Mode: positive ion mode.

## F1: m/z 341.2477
[341.2483,100] <precursor>
[309.2213,22] <C22H29O+ (loss of CH4O)>
[291.2105,11] <C22H27+ (loss of CH6O2)>
[267.2101,15] <C20H27+ (loss of C3H6O2)>
[171.1169,18] <C13H15+ (loss of C10H18O2)>
[159.1173,10] <C12H15+ (loss of C11H18O2)>
[157.1009,15] <C12H13+ (loss of C11H20O2)>
[143.0859,19] <C11H11+ (loss of C12H22O2)>
[129.0700,20] <C10H9+>
[119.0857,20] <C9H11+>
[117.0700,19] <C9H9+>
[107.0856,10] <C8H11+>
[103.0866,22]
[95.0856,21] <C7H11+>
[91.0542,20] <C7H7+>
[86.0599,34]
[81.0700,10] <C6H9+>
[57.0703,10] <C4H9+>
ID: Best ion formula, uncertain: C23H33O2+. Retention time: 7.1 min.

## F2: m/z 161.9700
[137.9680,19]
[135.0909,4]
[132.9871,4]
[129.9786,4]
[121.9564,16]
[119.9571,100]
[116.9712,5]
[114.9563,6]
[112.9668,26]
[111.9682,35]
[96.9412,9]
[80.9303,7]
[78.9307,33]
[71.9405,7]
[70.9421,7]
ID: Reads as inorganic or metal-containing ion. Retention time: 7.1 min.

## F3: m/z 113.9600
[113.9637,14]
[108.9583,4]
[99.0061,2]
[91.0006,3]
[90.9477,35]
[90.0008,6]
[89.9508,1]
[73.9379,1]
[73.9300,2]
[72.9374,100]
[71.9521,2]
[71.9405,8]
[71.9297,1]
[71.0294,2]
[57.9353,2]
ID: Reads as inorganic or metal-containing ion. Retention time: 7.1 min.

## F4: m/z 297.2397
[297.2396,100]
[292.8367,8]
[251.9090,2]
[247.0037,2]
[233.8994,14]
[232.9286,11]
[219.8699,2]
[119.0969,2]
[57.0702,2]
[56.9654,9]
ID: Reads as inorganic or metal-containing ion. Retention time: 7.0 min.

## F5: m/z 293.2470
[293.2471,31] <precursor>
[261.2213,11] <C18H29O+ (loss of CH4O)>
[243.2112,12] <C18H27+ (loss of CH6O2)>
[173.1329,11]
[151.1483,6] <C11H19+ (loss of C8H14O2)>
[149.1325,6] <C11H17+ (loss of C8H16O2)>
[137.1332,18] <C10H17+ (loss of C9H16O2)>
[135.1168,6] <C10H15+ (loss of C9H18O2)>
[131.0854,5] <C10H11+ (loss of C9H22O2)>
[123.1169,31] <C9H15+ (loss of C10H18O2)>
[121.1014,13] <C9H13+ (loss of C10H20O2)>
[109.1012,49] <C8H13+ (loss of C11H20O2)>
[107.0854,6] <C8H11+ (loss of C11H22O2)>
[95.0856,91] <C7H11+ (loss of C12H22O2)>
[93.0700,13] <C7H9+>
[81.0701,100] <C6H9+>
[69.0702,6] <C5H9+>
[67.0546,74] <C5H7+>
ID: A weak lead: FA 18:3 methyl ester, C19H32O2, [M+H]+. Retention time: 7.1 min.

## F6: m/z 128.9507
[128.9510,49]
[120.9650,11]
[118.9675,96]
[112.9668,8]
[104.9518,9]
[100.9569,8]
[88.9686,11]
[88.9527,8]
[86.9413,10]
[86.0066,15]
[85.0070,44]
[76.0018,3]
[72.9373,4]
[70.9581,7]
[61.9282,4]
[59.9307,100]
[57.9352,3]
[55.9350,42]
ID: Reads as inorganic or metal-containing ion. Retention time: 7.1 min.

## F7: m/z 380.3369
[195.1228,89] <C8H19O5+ (loss of C12H27N)>
[169.1621,5]
[151.0968,6] <C6H15O4+>
[133.0859,36]
[124.1173,5]
[119.0856,16] <C9H11+>
[89.0598,100]
ID: [M+NH4]+ of C20H42O5; a weak lead is 3,6,9,12-Tetraoxatetracosan-1-ol, CCCCCCCCCCCCOCCOCCOCCOCCO or something close to it. Class: Organooxygen compounds. Retention time: 7.0 min.
Possible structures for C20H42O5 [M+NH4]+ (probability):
- 3,6,9,12-Tetraoxatetracosan-1-ol, CCCCCCCCCCCCOCCOCCOCCOCCO: 0.68
- 2-[2-[2-(2-dodecan-2-yloxyethoxy)ethoxy]ethoxy]ethanol, CCCCCCCCCCC(C)OCCOCCOCCOCCO: 0.09
- 2-[2-[2-(2-dodecan-3-yloxyethoxy)ethoxy]ethoxy]ethanol, CCCCCCCCCC(CC)OCCOCCOCCOCCO: 0.06
- none of these: 0.17

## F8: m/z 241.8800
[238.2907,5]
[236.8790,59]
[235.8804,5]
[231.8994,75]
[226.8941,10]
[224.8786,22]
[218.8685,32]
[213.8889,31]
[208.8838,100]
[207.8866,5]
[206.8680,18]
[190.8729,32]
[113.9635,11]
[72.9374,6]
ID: Reads as inorganic or metal-containing ion. Retention time: 7.0 min.

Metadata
Organism or sample type: Mus musculus
Instrument: Q Exactive
Preparation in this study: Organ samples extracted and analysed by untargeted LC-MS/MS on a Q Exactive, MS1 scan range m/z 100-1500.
Material: liver
Sex: female
Data set: ABX 3D Mouse Plates 22-28
